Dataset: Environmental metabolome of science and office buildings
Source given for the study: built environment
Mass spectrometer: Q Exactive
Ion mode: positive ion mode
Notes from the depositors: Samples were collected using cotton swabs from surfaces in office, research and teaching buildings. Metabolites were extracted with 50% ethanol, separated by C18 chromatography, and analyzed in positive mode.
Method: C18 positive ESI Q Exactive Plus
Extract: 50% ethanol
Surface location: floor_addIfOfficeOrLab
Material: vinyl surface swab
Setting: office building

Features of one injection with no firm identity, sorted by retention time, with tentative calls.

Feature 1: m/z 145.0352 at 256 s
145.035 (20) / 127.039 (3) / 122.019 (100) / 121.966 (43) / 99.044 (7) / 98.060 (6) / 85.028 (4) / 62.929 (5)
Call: Low-mass fragments fit 99.044 C5H7O2+.

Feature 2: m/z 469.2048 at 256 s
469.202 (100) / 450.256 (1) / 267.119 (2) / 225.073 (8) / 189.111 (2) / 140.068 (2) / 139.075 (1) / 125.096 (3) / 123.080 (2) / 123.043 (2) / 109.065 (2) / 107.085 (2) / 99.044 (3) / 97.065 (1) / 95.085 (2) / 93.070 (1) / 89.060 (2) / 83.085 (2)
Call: C21H34NaO10+; most likely C21H34O10 as [M+Na]+. No structure assigned. Confidence 0.74.
Fragment ions: m/z 469.202 C21H34NaO10+ precursor; m/z 267.119 C12H20NaO5+; m/z 225.073 C9H14NaO5+; m/z 189.111 C9H17O4+; m/z 139.075 C8H11O2+; m/z 125.096 C8H13O+; m/z 123.080 C8H11O+; m/z 123.043 C7H7O2+; m/z 109.065 C7H9O+; m/z 107.085 C8H11+; m/z 99.044 C5H7O2+; m/z 97.065 C6H9O+; m/z 95.085 C7H11+; m/z 93.070 C7H9+; m/z 89.060 C4H9O2+; m/z 83.085 C6H11+

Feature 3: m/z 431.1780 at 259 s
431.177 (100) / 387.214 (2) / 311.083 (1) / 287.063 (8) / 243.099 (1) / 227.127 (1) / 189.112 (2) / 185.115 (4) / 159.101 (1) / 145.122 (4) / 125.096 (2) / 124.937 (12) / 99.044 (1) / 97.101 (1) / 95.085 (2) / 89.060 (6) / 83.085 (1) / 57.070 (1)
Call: Low-mass fragments fit 159.101 C8H15O3+, 145.122 C8H17O2+, 125.096 C8H13O+, 99.044 C5H7O2+, 97.101 C7H13+, 95.085 C7H11+, 89.060 C4H9O2+, 83.085 C6H11+, 57.070 C4H9+.

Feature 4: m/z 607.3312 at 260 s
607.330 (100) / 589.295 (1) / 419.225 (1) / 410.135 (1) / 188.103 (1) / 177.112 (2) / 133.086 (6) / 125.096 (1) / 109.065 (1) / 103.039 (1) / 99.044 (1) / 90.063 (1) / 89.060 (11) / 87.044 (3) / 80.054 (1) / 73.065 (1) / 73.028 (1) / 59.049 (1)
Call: C27H52NaO13+; most likely C27H52O13 as [M+Na]+. No structure assigned. This ion alone may not settle the call. Confidence 0.88.
Fragment ions: m/z 607.330 C27H52NaO13+ precursor; m/z 419.225 C18H36NaO9+; m/z 177.112 C8H17O4+; m/z 133.086 C6H13O3+; m/z 125.096 C8H13O+; m/z 109.065 C7H9O+; m/z 103.039 C4H7O3+; m/z 99.044 C5H7O2+; m/z 89.060 C4H9O2+; m/z 87.044 C4H7O2+; m/z 73.065 C4H9O+; m/z 73.028 C3H5O2+; m/z 59.049 C3H7O+

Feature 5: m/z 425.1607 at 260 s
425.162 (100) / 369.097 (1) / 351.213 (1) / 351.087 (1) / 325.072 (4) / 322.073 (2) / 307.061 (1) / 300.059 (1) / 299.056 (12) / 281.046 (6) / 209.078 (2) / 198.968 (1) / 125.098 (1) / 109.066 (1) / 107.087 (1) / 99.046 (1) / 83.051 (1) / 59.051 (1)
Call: Candidate ion formulas, none certain: C25H21N4O3+ 0.19.

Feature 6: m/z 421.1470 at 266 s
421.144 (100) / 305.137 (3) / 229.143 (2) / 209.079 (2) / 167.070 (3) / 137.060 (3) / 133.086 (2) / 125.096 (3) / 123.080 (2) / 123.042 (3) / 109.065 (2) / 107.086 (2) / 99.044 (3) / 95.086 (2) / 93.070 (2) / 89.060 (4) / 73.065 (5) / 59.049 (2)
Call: C19H26NaO9+; most likely C19H26O9 as [M+Na]+. No structure assigned. Confidence 0.75.
Fragment ions: m/z 421.144 C19H26NaO9+ precursor; m/z 229.143 C12H21O4+; m/z 209.079 C9H14NaO4+; m/z 167.070 C9H11O3+; m/z 137.060 C8H9O2+; m/z 133.086 C6H13O3+; m/z 125.096 C8H13O+; m/z 123.080 C8H11O+; m/z 123.042 C5H8NaO2+; m/z 109.065 C7H9O+; m/z 107.086 C8H11+; m/z 99.044 C5H7O2+; m/z 95.086 C7H11+; m/z 93.070 C7H9+; m/z 89.060 C4H9O2+; m/z 73.065 C4H9O+; m/z 59.049 C3H7O+

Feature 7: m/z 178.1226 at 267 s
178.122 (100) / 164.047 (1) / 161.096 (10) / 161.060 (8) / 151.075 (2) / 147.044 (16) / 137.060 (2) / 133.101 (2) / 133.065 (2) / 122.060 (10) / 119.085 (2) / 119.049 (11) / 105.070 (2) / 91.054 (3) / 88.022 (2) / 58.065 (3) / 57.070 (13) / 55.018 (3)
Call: C11H16NO+; most likely C11H15NO as [M+H]+. No structure assigned. Confidence 0.84.
Fragment ions: m/z 178.122 C11H16NO+ precursor; m/z 161.096 C11H13O+ (NH3 lost); m/z 133.101 C10H13+ (CH3NO lost); m/z 133.065 C9H9O+ (C2H7N lost); m/z 122.060 C7H8NO+ (C4H8 lost); m/z 119.085 C9H11+ (C2H5NO lost); m/z 119.049 C8H7O+ (C3H9N lost); m/z 105.070 C8H9+ (C3H7NO lost); m/z 91.054 C7H7+ (C4H9NO lost); m/z 58.065 C3H8N+; m/z 57.070 C4H9+; m/z 55.018 C3H3O+
Ranked candidates for C11H15NO [M+H]+: 4-tert-butylbenzamide, CC(C)(C)c1ccc(C(N)=O)cc1, p=38%; none of these, p=62%

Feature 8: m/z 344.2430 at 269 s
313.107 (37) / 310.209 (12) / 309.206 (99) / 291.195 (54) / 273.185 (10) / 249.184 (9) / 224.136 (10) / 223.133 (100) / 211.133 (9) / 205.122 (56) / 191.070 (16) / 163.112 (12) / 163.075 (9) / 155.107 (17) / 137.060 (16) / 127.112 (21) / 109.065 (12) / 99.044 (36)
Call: C18H34NO5+; most likely C18H30O5 as [M+NH4]+. No structure assigned. Confidence 0.91.
Fragment ions: m/z 309.206 C18H29O4+ (H2O + NH3 lost); m/z 291.195 C18H27O3+ (2 H2O + NH3 lost); m/z 273.185 C18H25O2+ (H9NO3 lost); m/z 249.184 C16H25O2+ (C2H9NO3 lost); m/z 211.133 C12H19O3+; m/z 163.112 C11H15O+; m/z 163.075 C10H11O2+; m/z 155.107 C9H15O2+; m/z 137.060 C8H9O2+; m/z 127.112 C8H15O+; m/z 109.065 C7H9O+; m/z 99.044 C5H7O2+

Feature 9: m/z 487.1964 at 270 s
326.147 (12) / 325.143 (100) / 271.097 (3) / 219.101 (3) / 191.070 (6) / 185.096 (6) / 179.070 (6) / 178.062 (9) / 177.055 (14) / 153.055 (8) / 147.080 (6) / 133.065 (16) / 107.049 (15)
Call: Candidate ion formulas, none certain: C26H31O9+ 0.89. Under C26H31O9+: fragments: 325.143 C20H21O4+, 191.070 C11H11O3+, 185.096 C13H13O+, 179.070 C10H11O3+, 177.055 C10H9O3+, 153.055 C8H9O3+, 147.080 C10H11O+, 133.065 C9H9O+, 107.049 C7H7O+. Mass differences fit C6H10O5 to 325.143.

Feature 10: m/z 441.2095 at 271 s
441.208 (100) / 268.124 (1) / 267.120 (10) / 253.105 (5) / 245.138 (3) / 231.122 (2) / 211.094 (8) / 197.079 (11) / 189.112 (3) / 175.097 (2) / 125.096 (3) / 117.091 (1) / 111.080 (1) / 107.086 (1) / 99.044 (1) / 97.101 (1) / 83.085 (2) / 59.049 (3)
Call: Tentative composition C20H34NaO9+.
Fragment ions: m/z 441.208 C20H34NaO9+ precursor; m/z 267.120 C12H20NaO5+; m/z 253.105 C11H18NaO5+; m/z 245.138 C12H21O5+; m/z 231.122 C11H19O5+; m/z 211.094 C9H16NaO4+; m/z 197.079 C8H14NaO4+; m/z 189.112 C9H17O4+; m/z 175.097 C8H15O4+; m/z 125.096 C8H13O+; m/z 117.091 C6H13O2+; m/z 111.080 C7H11O+; m/z 107.086 C8H11+; m/z 99.044 C5H7O2+; m/z 97.101 C7H13+; m/z 83.085 C6H11+; m/z 59.049 C3H7O+

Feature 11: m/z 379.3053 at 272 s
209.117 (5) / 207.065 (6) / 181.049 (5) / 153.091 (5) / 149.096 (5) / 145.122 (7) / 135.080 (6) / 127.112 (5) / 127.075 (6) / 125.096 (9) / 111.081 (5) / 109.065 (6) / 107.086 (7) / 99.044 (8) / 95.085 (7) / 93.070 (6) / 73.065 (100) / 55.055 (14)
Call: Tentative composition C20H43O6+. Confidence 0.56.
Fragment ions: m/z 153.091 C9H13O2+; m/z 149.096 C10H13O+; m/z 145.122 C8H17O2+; m/z 135.080 C9H11O+; m/z 127.112 C8H15O+; m/z 127.075 C7H11O2+; m/z 125.096 C8H13O+; m/z 111.081 C7H11O+; m/z 109.065 C7H9O+; m/z 107.086 C8H11+; m/z 99.044 C5H7O2+; m/z 95.085 C7H11+; m/z 93.070 C7H9+; m/z 73.065 C4H9O+; m/z 55.055 C4H7+
Ranked candidates for C20H42O6 [M+H]+: 4-[4-[4-[4-(4-hydroxybutoxy)butoxy]butoxy]butoxy]butan-1-ol, OCCCCOCCCCOCCCCOCCCCOCCCCO, p=35%; none of these, p=65%

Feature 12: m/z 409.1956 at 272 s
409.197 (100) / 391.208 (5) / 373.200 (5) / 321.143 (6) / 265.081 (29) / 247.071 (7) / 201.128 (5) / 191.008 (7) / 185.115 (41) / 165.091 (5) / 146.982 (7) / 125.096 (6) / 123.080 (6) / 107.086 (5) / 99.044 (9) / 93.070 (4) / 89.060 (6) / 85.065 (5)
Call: C16H35NaO8P+; most likely C16H35O8P as [M+Na]+. No structure assigned. Confidence 0.73.
Fragment ions: m/z 409.197 C16H35NaO8P+ precursor; m/z 321.143 C12H27NaO6P+ (C4H8O2 lost); m/z 265.081 C8H19NaO6P+; m/z 247.071 C8H17NaO5P+; m/z 201.128 C14H17O+; m/z 191.008 C4H9NaO5P+; m/z 185.115 C8H18NaO3+; m/z 165.091 C10H13O2+; m/z 146.982 C2H5NaO4P+; m/z 125.096 C8H13O+; m/z 123.080 C8H11O+; m/z 107.086 C8H11+; m/z 99.044 C5H7O2+; m/z 93.070 C7H9+; m/z 89.060 C4H9O2+; m/z 85.065 C5H9O+
Ranked candidates for C16H35O8P [M+Na]+: bis[2-(2-butoxyethoxy)ethyl] hydrogen phosphate, CCCCOCCOCCOP(=O)(O)OCCOCCOCCCC, p=38%; bis(2-hexylperoxyethyl) hydrogen phosphate, CCCCCCOOCCOP(=O)(O)OCCOOCCCCCC, p=4%; none of these, p=58%

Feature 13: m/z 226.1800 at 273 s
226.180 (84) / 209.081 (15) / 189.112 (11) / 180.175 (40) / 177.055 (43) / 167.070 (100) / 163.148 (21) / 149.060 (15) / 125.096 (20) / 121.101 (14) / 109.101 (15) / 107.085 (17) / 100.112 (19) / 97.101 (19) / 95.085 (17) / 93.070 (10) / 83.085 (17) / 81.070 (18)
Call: Tentative composition C13H24NO2+. Confidence 0.81.
Fragment ions: m/z 226.180 C13H24NO2+ precursor; m/z 180.175 C12H22N+ (CH2O2 lost); m/z 163.148 C12H19+ (CH5NO2 lost); m/z 125.096 C8H13O+; m/z 121.101 C9H13+; m/z 109.101 C8H13+; m/z 107.085 C8H11+; m/z 100.112 C6H14N+; m/z 97.101 C7H13+; m/z 95.085 C7H11+; m/z 93.070 C7H9+; m/z 83.085 C6H11+; m/z 81.070 C6H9+

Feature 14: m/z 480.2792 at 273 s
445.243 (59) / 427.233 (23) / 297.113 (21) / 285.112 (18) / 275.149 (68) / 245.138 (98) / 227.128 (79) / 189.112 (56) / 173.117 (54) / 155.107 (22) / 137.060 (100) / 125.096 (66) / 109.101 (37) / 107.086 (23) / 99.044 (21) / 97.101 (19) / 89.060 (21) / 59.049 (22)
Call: Tentative composition C22H42NO10+.
Fragment ions: m/z 445.243 C22H37O9+ (H2O + NH3 lost); m/z 427.233 C22H35O8+ (2 H2O + NH3 lost); m/z 275.149 C13H23O6+; m/z 245.138 C12H21O5+; m/z 227.128 C12H19O4+; m/z 189.112 C9H17O4+; m/z 173.117 C9H17O3+; m/z 155.107 C9H15O2+; m/z 137.060 C8H9O2+; m/z 125.096 C8H13O+; m/z 109.101 C8H13+; m/z 107.086 C8H11+; m/z 99.044 C5H7O2+; m/z 97.101 C7H13+; m/z 89.060 C4H9O2+; m/z 59.049 C3H7O+

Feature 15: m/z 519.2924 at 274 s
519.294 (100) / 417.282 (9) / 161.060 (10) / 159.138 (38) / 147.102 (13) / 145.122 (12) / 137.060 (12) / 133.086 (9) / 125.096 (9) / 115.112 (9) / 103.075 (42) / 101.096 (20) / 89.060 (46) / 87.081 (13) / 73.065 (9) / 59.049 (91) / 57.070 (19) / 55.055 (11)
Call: C27H44NaO8+; most likely C27H44O8 as [M+Na]+. No structure assigned. This scan alone may not settle the call. Confidence 0.72.
Fragment ions: m/z 519.294 C27H44NaO8+ precursor; m/z 161.060 C10H9O2+; m/z 159.138 C9H19O2+; m/z 147.102 C7H15O3+; m/z 145.122 C8H17O2+; m/z 137.060 C8H9O2+; m/z 125.096 C8H13O+; m/z 115.112 C7H15O+; m/z 103.075 C5H11O2+; m/z 101.096 C6H13O+; m/z 87.081 C5H11O+; m/z 73.065 C4H9O+; m/z 59.049 C3H7O+; m/z 57.070 C4H9+; m/z 55.055 C4H7+

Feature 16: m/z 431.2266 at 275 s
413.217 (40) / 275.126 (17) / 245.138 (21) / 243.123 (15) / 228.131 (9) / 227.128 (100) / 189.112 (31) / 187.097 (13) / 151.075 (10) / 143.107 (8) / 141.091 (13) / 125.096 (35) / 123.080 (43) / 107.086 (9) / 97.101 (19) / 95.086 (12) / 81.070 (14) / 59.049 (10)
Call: Tentative composition C21H35O9+.
Fragment ions: m/z 413.217 C21H33O8+ (H2O lost); m/z 245.138 C12H21O5+; m/z 243.123 C12H19O5+; m/z 227.128 C12H19O4+; m/z 189.112 C9H17O4+; m/z 187.097 C9H15O4+; m/z 151.075 C9H11O2+; m/z 143.107 C8H15O2+; m/z 141.091 C8H13O2+; m/z 125.096 C8H13O+; m/z 123.080 C8H11O+; m/z 107.086 C8H11+; m/z 97.101 C7H13+; m/z 95.086 C7H11+; m/z 81.070 C6H9+; m/z 59.049 C3H7O+

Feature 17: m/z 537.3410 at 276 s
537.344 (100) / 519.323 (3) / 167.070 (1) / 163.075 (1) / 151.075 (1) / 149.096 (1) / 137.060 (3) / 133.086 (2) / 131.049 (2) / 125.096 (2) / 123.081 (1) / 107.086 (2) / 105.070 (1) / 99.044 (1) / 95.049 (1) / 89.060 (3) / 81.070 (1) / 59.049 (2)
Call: Low-mass fragments fit 167.070 C9H11O3+, 151.075 C9H11O2+, 149.096 C10H13O+, 137.060 C8H9O2+, 133.086 C6H13O3+, 125.096 C8H13O+, 123.081 C8H11O+, 107.086 C8H11+, 105.070 C8H9+, 99.044 C5H7O2+, 95.049 C6H7O+, 89.060 C4H9O2+, 81.070 C6H9+, 59.049 C3H7O+.

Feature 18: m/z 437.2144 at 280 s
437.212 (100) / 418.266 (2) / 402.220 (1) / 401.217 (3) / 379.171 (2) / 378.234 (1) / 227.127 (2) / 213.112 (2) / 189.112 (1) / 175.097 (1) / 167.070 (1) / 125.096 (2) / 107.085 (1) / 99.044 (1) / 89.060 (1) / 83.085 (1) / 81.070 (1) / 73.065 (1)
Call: Candidate ion formulas, none certain: C21H34NaO8+ 0.28. Low-mass fragments fit 125.096 C8H13O+, 107.085 C8H11+, 99.044 C5H7O2+, 89.060 C4H9O2+, 83.085 C6H11+, 81.070 C6H9+, 73.065 C4H9O+.

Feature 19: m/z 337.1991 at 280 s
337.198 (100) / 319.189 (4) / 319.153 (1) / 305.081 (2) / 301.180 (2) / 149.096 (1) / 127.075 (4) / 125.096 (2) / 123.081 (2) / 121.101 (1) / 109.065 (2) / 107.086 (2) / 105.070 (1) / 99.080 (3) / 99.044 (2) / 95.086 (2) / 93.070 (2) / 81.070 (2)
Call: Mass differences fit H2O to 319.189. Low-mass fragments fit 149.096 C10H13O+, 127.075 C7H11O2+, 125.096 C8H13O+, 123.081 C8H11O+, 121.101 C9H13+, 109.065 C7H9O+, 107.086 C8H11+, 105.070 C8H9+, 99.080 C6H11O+, 99.044 C5H7O2+, 95.086 C7H11+, 93.070 C7H9+, 81.070 C6H9+.

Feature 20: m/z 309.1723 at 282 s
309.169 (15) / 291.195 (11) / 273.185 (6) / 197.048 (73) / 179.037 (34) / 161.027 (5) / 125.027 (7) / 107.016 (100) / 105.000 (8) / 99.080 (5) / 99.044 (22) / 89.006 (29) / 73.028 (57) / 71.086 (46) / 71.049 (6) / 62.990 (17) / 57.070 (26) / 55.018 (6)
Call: Candidate ion formulas, none certain: C14H29O5S+ 0.80. If right, neutral C14H28O5S, [M+H]+. Under C14H29O5S+: fragment formulas: 197.048 C6H13O5S+, 179.037 C6H11O4S+, 161.027 C6H9O3S+, 125.027 C3H9O3S+, 107.016 C3H7O2S+, 105.000 C3H5O2S+, 99.080 C6H11O+, 99.044 C5H7O2+, 89.006 C3H5OS+, 73.028 C3H5O2+, 71.086 C5H11+, 71.049 C4H7O+, 62.990 CH3OS+, 57.070 C4H9+, 55.018 C3H3O+.

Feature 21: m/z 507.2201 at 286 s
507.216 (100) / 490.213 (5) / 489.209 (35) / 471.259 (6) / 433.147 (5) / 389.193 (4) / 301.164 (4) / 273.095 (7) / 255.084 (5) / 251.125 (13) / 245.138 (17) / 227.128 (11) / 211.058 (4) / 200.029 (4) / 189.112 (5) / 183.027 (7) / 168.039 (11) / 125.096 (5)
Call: Candidate ion formulas, none certain: C24H36NaO10+ 0.87. If right, neutral C24H36O10, [M+Na]+. Under C24H36NaO10+: main product ions: 489.209 C24H34NaO9+, 433.147 C20H26NaO9+, 389.193 C20H30NaO6+, 301.164 C15H25O6+, 273.095 C10H18NaO7+, 255.084 C10H16NaO6+, 251.125 C12H20NaO4+, 245.138 C12H21O5+, 227.128 C12H19O4+, 211.058 C8H12NaO5+, 189.112 C9H17O4+, 183.027 C6H8NaO5+, 125.096 C8H13O+. Mass differences fit H2O to 489.209.

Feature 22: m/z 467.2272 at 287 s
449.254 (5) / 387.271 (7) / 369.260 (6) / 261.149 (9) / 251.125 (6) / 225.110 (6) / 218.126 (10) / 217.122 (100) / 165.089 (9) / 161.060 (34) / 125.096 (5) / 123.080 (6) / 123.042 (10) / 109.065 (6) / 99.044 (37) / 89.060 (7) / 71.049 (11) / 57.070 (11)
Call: Tentative composition C24H35O9+. Confidence 0.67.
Fragment ions: m/z 261.149 C16H21O3+; m/z 217.122 C14H17O2+; m/z 161.060 C10H9O2+; m/z 125.096 C8H13O+; m/z 123.080 C8H11O+; m/z 109.065 C7H9O+; m/z 99.044 C5H7O2+; m/z 89.060 C4H9O2+; m/z 71.049 C4H7O+; m/z 57.070 C4H9+

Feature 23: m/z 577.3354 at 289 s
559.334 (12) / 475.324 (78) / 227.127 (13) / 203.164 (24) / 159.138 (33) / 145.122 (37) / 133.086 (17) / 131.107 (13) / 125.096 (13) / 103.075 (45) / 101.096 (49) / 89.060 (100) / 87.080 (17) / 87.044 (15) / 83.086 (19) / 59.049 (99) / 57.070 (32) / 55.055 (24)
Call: Low-mass fragments fit 159.138 C9H19O2+, 145.122 C8H17O2+, 133.086 C6H13O3+, 131.107 C7H15O2+, 125.096 C8H13O+, 103.075 C5H11O2+, 101.096 C6H13O+, 89.060 C4H9O2+, 87.080 C5H11O+, 87.044 C4H7O2+, 83.086 C6H11+, 59.049 C3H7O+, 57.070 C4H9+, 55.055 C4H7+.

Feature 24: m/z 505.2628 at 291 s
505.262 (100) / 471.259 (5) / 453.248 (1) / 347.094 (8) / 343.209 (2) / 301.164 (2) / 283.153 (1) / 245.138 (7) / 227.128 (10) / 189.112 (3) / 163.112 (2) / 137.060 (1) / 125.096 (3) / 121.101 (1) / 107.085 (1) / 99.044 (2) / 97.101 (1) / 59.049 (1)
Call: C24H41O11+; most likely C24H40O11 as [M+H]+. No structure assigned. This scan alone may not settle the call. Confidence 0.74.
Fragment ions: m/z 505.262 C24H41O11+ precursor; m/z 301.164 C15H25O6+; m/z 283.153 C15H23O5+; m/z 245.138 C12H21O5+; m/z 227.128 C12H19O4+; m/z 189.112 C9H17O4+; m/z 163.112 C11H15O+; m/z 137.060 C8H9O2+; m/z 125.096 C8H13O+; m/z 121.101 C9H13+; m/z 107.085 C8H11+; m/z 99.044 C5H7O2+; m/z 97.101 C7H13+; m/z 59.049 C3H7O+

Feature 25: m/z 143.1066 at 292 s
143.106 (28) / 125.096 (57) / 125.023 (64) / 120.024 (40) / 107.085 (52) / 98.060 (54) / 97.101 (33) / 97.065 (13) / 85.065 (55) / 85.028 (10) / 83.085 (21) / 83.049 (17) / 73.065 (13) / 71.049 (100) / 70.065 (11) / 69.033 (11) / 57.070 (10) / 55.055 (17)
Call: Mass differences fit H2O to 125.096, 2 H2O to 107.085, CH2O2 to 97.101, C2H4O2 to 83.085. Low-mass fragments fit 125.096 C8H13O+, 98.060 C5H8NO+, 97.101 C7H13+, 97.065 C6H9O+, 85.065 C5H9O+, 85.028 C4H5O2+, 83.085 C6H11+, 83.049 C5H7O+, 73.065 C4H9O+, 71.049 C4H7O+, 70.065 C4H8N+, 69.033 C4H5O+, 57.070 C4H9+, 55.055 C4H7+.
